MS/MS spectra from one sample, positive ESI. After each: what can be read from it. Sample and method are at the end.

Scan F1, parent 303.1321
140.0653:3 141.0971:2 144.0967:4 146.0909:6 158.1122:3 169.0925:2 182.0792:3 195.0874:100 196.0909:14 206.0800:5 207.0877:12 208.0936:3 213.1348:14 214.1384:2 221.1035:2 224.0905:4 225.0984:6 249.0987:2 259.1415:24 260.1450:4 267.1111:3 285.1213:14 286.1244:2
[M+H]+ of C16H18N2O4; best candidate, uncertain: Aspergillspin B, OCC(O)C(O)CC(O)c1nccc2c1[nH]c1ccccc12. (p = 0.60). RT 2.3 min.
Ranked candidates for C16H18N2O4 [M+H]+: Aspergillspin B, OCC(O)C(O)CC(O)c1nccc2c1[nH]c1ccccc12 (60%); something else (40%)
Assigned peaks: 206.0800 = C11H12NO3+ loss of C5H7NO; 259.1415 = C15H19N2O2+ loss of CO2; 285.1213 = C16H17N2O3+ loss of H2O

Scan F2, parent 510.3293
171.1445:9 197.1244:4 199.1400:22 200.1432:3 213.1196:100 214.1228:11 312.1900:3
Likely CC(C)C(N)C(=O)NC(C(=O)NC(C(=O)N1CCCC1C(=O)N1CCCC1C(=O)O)C(C)C)C(C)C or a close isomer (C25H43N5O6, [M+H]+). Likely class: Polypeptides. (p = 0.78). RT 2.3 min.
Ranked candidates for C25H43N5O6 [M+H]+: CC(C)C(N)C(=O)NC(C(=O)NC(C(=O)N1CCCC1C(=O)N1CCCC1C(=O)O)C(C)C)C(C)C (78%); something else (22%)
Assigned peaks: 197.1244 = C5H17N4O4+; 213.1196 = C5H17N4O5+

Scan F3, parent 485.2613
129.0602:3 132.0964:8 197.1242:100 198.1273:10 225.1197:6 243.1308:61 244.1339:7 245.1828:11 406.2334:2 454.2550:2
Composition C22H37N4O8+; not identified further. A better scan would help confirm this. (p = 0.91). RT 2.6 min.
Assigned peaks: 197.1242 = C5H17N4O4+; 225.1197 = C6H17N4O5+; 243.1308 = C6H19N4O6+

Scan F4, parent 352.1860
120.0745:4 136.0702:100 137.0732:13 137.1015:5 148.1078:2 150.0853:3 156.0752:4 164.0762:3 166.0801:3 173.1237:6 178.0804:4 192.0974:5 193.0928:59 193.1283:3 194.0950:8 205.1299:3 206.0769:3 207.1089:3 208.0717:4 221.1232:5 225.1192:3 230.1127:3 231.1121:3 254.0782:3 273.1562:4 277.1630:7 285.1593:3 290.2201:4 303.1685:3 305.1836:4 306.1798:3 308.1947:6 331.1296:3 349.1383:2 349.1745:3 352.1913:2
Ion formula probably C17H26N3O5+. (p = 0.51). RT 3.2 min.
Assigned peaks: 136.0702 = C3H10N3O3+; 192.0974 = C6H14N3O4+ loss of C11H12O; 308.1947 = C16H26N3O3+ loss of CO2

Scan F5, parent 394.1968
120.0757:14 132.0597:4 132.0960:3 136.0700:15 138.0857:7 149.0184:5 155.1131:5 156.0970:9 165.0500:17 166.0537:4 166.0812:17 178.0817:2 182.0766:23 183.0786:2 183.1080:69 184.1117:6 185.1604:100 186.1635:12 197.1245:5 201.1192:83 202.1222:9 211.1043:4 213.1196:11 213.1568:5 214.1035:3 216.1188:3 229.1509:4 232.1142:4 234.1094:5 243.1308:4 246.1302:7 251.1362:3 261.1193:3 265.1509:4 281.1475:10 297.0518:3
Composition C19H28N3O6+; not identified further. Some main peaks are unassigned, so the spectrum may be mixed. RT 3.3 min.

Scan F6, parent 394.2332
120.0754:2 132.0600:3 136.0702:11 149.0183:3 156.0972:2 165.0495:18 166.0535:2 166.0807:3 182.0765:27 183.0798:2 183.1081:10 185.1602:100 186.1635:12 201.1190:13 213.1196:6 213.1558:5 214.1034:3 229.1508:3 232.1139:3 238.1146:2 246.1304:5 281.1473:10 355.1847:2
Composition C20H32N3O5+; not identified further. Some main peaks are unassigned, so the spectrum may be mixed. RT 3.3 min.

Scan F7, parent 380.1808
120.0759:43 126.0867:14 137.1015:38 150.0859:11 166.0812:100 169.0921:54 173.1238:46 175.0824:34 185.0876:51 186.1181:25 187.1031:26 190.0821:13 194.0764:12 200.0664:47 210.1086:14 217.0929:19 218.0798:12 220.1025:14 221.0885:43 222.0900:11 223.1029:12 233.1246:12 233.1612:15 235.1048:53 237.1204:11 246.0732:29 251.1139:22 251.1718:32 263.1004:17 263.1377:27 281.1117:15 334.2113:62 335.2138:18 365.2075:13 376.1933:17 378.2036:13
C18H26N3O6+; most likely C18H25N3O6 as [M+H]+. No structure assigned. (p = 0.77). RT 3.5 min.
Ranked candidates for C18H25N3O6 [M+H]+: Val-Asp-Phe, CC(C)C(N)C(=O)NC(CC(=O)O)C(=O)NC(Cc1ccccc1)C(=O)O (15%); Asp-Val-Phe, CC(C)C(NC(=O)C(N)CC(=O)O)C(=O)NC(Cc1ccccc1)C(=O)O (8%); Phe-Asp-Val, CC(C)C(NC(=O)C(CC(=O)O)NC(=O)C(N)Cc1ccccc1)C(=O)O (5%); Asp-Phe-Val, CC(C)C(NC(=O)C(Cc1ccccc1)NC(=O)C(N)CC(=O)O)C(=O)O (5%); CCCC(N)C(=O)NC(CC(=O)O)C(=O)NC(Cc1ccccc1)C(=O)O (in silico) (3%); something else (64%)
Assigned peaks: 120.0759 = C3H10N3O2+; 150.0859 = C4H12N3O3+; 166.0812 = C4H12N3O4+; 190.0821 = C6H12N3O4+ loss of C12H14O2; 194.0764 = C5H12N3O5+ loss of C13H14O; 200.0664 = C7H10N3O4+ loss of C11H16O2; 210.1086 = C6H16N3O5+ loss of C12H10O; 218.0798 = C12H12NO3+ loss of C6H14N2O3; 263.1004 = C13H15N2O4+ loss of C5H11NO2; 263.1377 = C14H19N2O3+ loss of C4H7NO3; 281.1117 = C13H17N2O5+ loss of C5H9NO

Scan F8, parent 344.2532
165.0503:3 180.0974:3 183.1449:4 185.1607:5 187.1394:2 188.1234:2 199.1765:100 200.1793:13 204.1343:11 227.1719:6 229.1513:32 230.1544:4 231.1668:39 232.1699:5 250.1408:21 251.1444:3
Ion formula probably C17H34N3O4+. RT 3.9 min.

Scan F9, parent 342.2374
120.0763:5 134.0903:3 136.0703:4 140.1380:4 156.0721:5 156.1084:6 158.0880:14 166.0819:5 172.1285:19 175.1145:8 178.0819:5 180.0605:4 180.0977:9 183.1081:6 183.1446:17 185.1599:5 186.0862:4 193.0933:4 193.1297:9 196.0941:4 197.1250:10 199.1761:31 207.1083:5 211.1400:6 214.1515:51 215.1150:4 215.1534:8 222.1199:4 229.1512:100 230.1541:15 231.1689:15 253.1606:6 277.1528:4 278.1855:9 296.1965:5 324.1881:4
Ion formula probably C17H32N3O4+. Some main peaks are unassigned, so the spectrum may be mixed. RT 4.0 min.

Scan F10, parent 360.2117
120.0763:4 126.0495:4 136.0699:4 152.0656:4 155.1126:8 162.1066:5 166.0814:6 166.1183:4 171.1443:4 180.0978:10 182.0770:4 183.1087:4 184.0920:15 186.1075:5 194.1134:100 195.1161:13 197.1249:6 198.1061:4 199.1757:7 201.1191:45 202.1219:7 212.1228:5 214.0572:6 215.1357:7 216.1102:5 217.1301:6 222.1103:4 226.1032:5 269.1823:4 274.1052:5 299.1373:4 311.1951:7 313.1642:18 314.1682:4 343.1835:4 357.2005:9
Ion formula probably C16H30N3O6+. This spectrum alone may not be enough to confirm it. (p = 0.57). RT 4.7 min.
Ranked candidates for C16H29N3O6 [M+H]+: Asp-Ile-Ile, CCC(C)C(NC(=O)C(NC(=O)C(N)CC(=O)O)C(C)CC)C(=O)O (6%); Asp-Leu-Ile, CCC(C)C(NC(=O)C(CC(C)C)NC(=O)C(N)CC(=O)O)C(=O)O (4%); Asp-Leu-Leu, CC(C)CC(NC(=O)C(CC(C)C)NC(=O)C(N)CC(=O)O)C(=O)O (4%); Asp-Ile-Leu, CCC(C)C(NC(=O)C(N)CC(=O)O)C(=O)NC(CC(C)C)C(=O)O (4%); something else (82%)
Assigned peaks: 120.0763 = C3H10N3O2+; 136.0699 = C3H10N3O3+; 152.0656 = C3H10N3O4+; 166.0814 = C4H12N3O4+ loss of C12H18O2; 180.0978 = C5H14N3O4+ loss of C11H16O2; 184.0920 = C4H14N3O5+ loss of C12H16O; 194.1134 = C6H16N3O4+ loss of C10H14O2; 212.1228 = C6H18N3O5+ loss of C10H12O; 226.1032 = C6H16N3O6+ loss of C10H14; 274.1052 = C10H16N3O6+ loss of C6H14

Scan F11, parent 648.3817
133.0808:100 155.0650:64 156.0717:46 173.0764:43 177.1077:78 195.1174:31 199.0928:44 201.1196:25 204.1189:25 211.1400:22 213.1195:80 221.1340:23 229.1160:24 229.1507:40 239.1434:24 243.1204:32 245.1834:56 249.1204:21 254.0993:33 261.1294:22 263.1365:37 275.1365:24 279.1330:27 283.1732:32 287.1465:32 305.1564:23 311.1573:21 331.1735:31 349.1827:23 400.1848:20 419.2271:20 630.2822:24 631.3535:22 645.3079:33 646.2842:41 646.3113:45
Ion formula probably C28H58NO15+. This spectrum alone may not be enough to confirm it. Some main peaks are unassigned, so the spectrum may be mixed. RT 4.9 min.

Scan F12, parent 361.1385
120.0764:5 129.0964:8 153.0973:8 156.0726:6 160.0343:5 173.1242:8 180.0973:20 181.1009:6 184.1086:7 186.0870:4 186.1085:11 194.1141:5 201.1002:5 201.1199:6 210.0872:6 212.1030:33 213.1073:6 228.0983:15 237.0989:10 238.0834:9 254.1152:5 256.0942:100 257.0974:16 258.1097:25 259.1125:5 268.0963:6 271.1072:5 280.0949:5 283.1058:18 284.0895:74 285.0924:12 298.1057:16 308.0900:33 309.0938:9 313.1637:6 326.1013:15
C18H21N2O6+; most likely C18H20N2O6 as [M+H]+. No structure assigned. (p = 0.84). RT 4.9 min.
Assigned peaks: 268.0963 = C16H14NO3+ loss of C2H7NO3; 271.1072 = C15H15N2O3+ loss of C3H6O3; 280.0949 = C17H14NO3+ loss of CH7NO3; 283.1058 = C16H15N2O3+ loss of C2H6O3; 284.0895 = C16H14NO4+ loss of C2H7NO2; 298.1057 = C17H16NO4+ loss of CH5NO2; 308.0900 = C18H14NO4+ loss of 2 H2O + NH3; 326.1013 = C18H16NO5+ loss of H2O + NH3

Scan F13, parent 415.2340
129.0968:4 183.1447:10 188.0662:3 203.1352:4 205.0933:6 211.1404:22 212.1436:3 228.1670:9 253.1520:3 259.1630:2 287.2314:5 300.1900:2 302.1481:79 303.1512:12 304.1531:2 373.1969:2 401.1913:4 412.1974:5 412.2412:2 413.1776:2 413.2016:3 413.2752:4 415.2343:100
Tentatively CCC(C)C(N)C(=O)N1CCCC1C(=O)NC(Cc1c[nH]c2ccccc12)C(=O)O or a related isomer (C22H30N4O4, [M+H]+). (p = 0.52). RT 5.1 min.
Ranked candidates for C22H30N4O4 [M+H]+: CC(C)CC(N)C(=O)N1CCCC1C(=O)NC(Cc1c[nH]c2ccccc12)C(=O)O (11%); CCC(C)C(N)C(=O)N1CCCC1C(=O)NC(Cc1c[nH]c2ccccc12)C(=O)O (6%); something else (83%)
Assigned peaks: 205.0933 = C6H13N4O4+; 211.1404 = C6H19N4O4+; 302.1481 = C16H20N3O3+ loss of C6H11NO; 415.2343 = C22H31N4O4+ precursor

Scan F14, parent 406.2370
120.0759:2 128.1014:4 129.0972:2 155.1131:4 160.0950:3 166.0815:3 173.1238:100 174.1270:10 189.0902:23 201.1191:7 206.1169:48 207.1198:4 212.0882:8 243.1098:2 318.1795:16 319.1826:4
Ion formula probably C21H32N3O5+. Some main peaks are unassigned, so the spectrum may be mixed. RT 5.7 min.

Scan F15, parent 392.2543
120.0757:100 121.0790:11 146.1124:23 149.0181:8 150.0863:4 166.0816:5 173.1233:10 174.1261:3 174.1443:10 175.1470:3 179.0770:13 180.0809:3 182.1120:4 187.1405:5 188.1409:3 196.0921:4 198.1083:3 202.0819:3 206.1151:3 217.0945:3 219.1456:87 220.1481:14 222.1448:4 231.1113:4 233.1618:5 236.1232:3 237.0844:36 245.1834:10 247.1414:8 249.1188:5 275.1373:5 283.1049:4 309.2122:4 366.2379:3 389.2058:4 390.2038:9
Ion formula probably C21H34N3O4+. (p = 0.66). RT 5.9 min.
Ranked candidates for C21H33N3O4 [M+H]+: CCC(C)C(NC(=O)C(NC(=O)C(N)Cc1ccccc1)C(C)C)C(=O)OC (in silico) (5%); Phe-Ile-Ile, CCC(C)C(NC(=O)C(NC(=O)C(N)Cc1ccccc1)C(C)CC)C(=O)O (4%); COC(=O)C(CC(C)C)NC(=O)C(NC(=O)C(N)Cc1ccccc1)C(C)C (in silico) (3%); something else (88%)
Assigned peaks: 120.0757 = C3H10N3O2+; 166.0816 = C4H12N3O4+; 237.0844 = C11H13N2O4+ loss of C10H21N; 245.1834 = C12H25N2O3+ loss of C9H9NO; 247.1414 = C14H19N2O2+ loss of C7H15NO2; 275.1373 = C15H19N2O3+ loss of C6H15NO

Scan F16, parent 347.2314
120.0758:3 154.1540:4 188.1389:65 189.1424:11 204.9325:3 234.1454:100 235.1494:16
C20H31N2O3+; most likely C20H30N2O3 as [M+H]+. No structure assigned. Some main peaks are unassigned, so the spectrum may be mixed. RT 6.4 min.

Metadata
Organism: Aspergillus niger
MS platform: impact II
Study design: Aspergillus niger ATCC 1015 was grown in three different media (YPD, AF6 and EG:JM) to compare its metabolite profiles.
Sample metadata: medium: YPD; strain: ATCC 1015
Data set: Aspergillus niger ATCC 1015 in different media
